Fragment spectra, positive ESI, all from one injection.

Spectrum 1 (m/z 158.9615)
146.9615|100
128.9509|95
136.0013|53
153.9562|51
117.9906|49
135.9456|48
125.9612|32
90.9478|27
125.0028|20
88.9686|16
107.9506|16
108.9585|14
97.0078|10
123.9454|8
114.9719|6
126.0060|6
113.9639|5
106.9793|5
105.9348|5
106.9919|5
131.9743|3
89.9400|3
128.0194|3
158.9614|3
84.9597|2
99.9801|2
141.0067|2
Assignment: Reads as inorganic or metal-containing ion. Eluted at 32 s.

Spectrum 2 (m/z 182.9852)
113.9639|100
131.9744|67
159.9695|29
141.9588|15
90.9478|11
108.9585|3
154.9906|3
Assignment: Reads as inorganic or metal-containing ion. Eluted at 32 s.

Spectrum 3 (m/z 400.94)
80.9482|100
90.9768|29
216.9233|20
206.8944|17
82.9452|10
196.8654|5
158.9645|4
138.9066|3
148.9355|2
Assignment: Reads as inorganic or metal-containing ion. Eluted at 35 s.

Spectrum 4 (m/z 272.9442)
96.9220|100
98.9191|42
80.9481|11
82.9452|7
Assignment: Reads as inorganic or metal-containing ion. Eluted at 36 s.

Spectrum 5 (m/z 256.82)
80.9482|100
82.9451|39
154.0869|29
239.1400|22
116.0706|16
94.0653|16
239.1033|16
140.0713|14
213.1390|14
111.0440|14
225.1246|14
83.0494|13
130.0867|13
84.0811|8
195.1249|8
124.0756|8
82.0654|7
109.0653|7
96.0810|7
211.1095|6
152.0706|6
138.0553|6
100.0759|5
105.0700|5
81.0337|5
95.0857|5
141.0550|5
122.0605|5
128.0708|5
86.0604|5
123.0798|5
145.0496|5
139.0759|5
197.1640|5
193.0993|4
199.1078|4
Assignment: Reads as inorganic or metal-containing ion. A better scan would help confirm this. Eluted at 38 s.

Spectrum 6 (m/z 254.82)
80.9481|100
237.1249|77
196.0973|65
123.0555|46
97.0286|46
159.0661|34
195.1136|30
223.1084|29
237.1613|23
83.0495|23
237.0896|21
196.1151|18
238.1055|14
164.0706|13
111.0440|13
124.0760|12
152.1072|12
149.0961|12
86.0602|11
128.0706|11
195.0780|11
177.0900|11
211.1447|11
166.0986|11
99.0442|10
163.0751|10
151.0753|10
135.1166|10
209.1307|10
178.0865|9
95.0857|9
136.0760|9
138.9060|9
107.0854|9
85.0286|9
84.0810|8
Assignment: Reads as inorganic or metal-containing ion. A better scan would help confirm this. Eluted at 38 s.

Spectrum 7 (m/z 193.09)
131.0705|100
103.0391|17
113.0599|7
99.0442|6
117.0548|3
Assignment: Low-mass fragments fit 131.0705 C6H11O3+, 103.0391 C4H7O3+. Eluted at 38 s.

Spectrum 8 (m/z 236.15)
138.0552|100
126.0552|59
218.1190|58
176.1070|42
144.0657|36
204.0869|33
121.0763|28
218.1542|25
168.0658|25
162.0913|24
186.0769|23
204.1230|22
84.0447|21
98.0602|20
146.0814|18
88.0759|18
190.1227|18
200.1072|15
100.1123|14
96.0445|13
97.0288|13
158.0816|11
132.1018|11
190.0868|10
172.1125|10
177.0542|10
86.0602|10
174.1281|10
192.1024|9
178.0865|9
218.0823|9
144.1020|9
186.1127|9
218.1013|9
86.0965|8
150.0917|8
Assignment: Low-mass fragments fit 146.0814 C6H12NO3+, 144.1020 C7H14NO2+, 132.1018 C6H14NO2+, 121.0763 C7H9N2+, 100.1123 C6H14N+, 88.0759 C4H10NO+, 86.0965 C5H12N+, 86.0602 C4H8NO+. Eluted at 39 s.

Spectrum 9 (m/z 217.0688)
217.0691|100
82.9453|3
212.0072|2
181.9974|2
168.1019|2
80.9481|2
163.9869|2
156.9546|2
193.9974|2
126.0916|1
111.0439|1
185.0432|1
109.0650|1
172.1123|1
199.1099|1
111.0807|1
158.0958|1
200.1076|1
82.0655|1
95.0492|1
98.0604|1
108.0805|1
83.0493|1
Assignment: Reads as inorganic or metal-containing ion. A better scan would help confirm this. Eluted at 39 s.

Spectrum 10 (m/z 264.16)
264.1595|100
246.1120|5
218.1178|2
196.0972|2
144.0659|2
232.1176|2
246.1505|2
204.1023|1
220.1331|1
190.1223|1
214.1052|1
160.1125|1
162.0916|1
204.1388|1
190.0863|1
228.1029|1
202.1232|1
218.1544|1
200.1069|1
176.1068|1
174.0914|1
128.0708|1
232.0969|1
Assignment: Low-mass fragments fit 160.1125 C11H14N+, 144.0659 C6H10NO3+, 128.0708 C6H10NO2+. Eluted at 41 s.

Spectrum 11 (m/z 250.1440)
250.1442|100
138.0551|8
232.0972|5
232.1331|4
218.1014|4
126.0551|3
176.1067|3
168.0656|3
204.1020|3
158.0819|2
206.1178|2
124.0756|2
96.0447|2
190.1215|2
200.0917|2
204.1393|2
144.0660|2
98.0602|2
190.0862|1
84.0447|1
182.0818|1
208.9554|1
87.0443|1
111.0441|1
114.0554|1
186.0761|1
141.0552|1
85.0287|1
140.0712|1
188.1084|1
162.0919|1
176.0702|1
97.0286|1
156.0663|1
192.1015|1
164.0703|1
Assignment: Low-mass fragments fit 168.0656 C8H10NO3+, 158.0819 C7H12NO3+, 156.0663 C7H10NO3+, 144.0660 C6H10NO3+, 141.0552 C7H9O3+, 140.0712 C7H10NO2+, 138.0551 C7H8NO2+, 126.0551 C6H8NO2+, 124.0756 C7H10NO+, 114.0554 C5H8NO2+, 111.0441 C6H7O2+, 98.0602 C5H8NO+, 97.0286 C5H5O2+, 96.0447 C5H6NO+, 87.0443 C4H7O2+, 85.0287 C4H5O2+, 84.0447 C4H6NO+. Eluted at 42 s.

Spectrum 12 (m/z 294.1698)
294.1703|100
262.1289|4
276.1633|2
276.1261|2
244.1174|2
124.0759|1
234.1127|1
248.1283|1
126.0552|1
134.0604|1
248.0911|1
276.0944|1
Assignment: Low-mass fragments fit 126.0552 C6H8NO2+, 124.0759 C7H10NO+. Eluted at 42 s.

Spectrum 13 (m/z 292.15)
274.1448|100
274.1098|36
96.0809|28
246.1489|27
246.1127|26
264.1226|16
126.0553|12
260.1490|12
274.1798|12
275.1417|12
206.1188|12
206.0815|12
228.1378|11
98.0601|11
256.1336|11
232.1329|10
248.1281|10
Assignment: Low-mass fragments fit 126.0553 C6H8NO2+, 98.0601 C5H8NO+, 96.0809 C6H10N+. Eluted at 42 s.

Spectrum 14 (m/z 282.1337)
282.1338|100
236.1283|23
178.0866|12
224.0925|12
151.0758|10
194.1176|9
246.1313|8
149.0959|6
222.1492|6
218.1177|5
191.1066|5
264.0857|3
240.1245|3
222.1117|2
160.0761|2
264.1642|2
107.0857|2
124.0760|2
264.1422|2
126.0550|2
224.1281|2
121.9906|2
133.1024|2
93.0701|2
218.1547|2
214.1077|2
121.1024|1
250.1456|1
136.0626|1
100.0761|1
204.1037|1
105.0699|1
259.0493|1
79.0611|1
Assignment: Low-mass fragments fit 151.0758 C9H11O2+, 149.0959 C10H13O+, 126.0550 C6H8NO2+, 124.0760 C7H10NO+, 107.0857 C8H11+, 105.0699 C8H9+, 100.0761 C5H10NO+, 93.0701 C7H9+. Eluted at 43 s.

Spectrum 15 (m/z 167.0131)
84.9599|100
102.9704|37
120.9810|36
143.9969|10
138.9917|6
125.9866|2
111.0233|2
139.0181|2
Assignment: Reads as inorganic or metal-containing ion. Eluted at 45 s.

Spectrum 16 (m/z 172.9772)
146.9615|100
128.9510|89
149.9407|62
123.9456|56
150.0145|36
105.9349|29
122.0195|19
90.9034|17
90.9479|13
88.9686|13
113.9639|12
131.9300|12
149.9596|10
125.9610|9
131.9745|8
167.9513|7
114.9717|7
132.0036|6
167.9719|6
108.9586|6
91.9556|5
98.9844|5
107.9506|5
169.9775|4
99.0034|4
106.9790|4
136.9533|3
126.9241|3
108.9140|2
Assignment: Reads as inorganic or metal-containing ion. Eluted at 47 s.

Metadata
Source given for the study: environmental samples
Mass spectrometer: Q Exactive
Method: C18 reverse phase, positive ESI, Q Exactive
Latitude and longitude as deposited: 34.85 N, 121.45 W
Extract: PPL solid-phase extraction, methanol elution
Material: seawater dissolved organic matter
Dataset: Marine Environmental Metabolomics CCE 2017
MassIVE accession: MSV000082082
